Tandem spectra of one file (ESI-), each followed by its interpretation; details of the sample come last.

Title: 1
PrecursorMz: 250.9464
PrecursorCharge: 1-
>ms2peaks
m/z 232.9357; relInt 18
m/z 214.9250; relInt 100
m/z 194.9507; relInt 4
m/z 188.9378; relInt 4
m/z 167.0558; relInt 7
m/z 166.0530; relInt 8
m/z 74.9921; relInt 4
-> Reads as inorganic or metal-containing ion. RT 17.5 min. Energy setting: 35.

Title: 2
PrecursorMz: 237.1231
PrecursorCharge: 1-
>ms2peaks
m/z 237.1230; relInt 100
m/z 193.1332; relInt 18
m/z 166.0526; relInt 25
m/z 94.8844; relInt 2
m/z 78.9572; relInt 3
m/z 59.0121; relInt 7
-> Ion formula probably C12H17N2O3-. This scan alone may not settle the call. RT 17.6 min. Energy setting: 35.

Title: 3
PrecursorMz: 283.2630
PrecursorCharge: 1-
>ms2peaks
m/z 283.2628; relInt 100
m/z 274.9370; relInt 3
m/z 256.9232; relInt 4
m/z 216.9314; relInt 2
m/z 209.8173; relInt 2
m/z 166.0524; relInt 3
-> Ion formula probably C18H35O2-. RT 17.6 min. Energy setting: 35.

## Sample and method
Organism or sample type: Mus musculus
Instrument: Thermo Q Exactive Orbitrap
This injection: health: normal pregnancy (euglycemic); genotype: wild type dam; time: embryonic day 10; material: fetal brain; treatment: 13C-glucose infusion of dam for 3 hours; chromatography: HILIC; SeQuant ZIC-HILIC (150 x 2.1mm,5um)
Title: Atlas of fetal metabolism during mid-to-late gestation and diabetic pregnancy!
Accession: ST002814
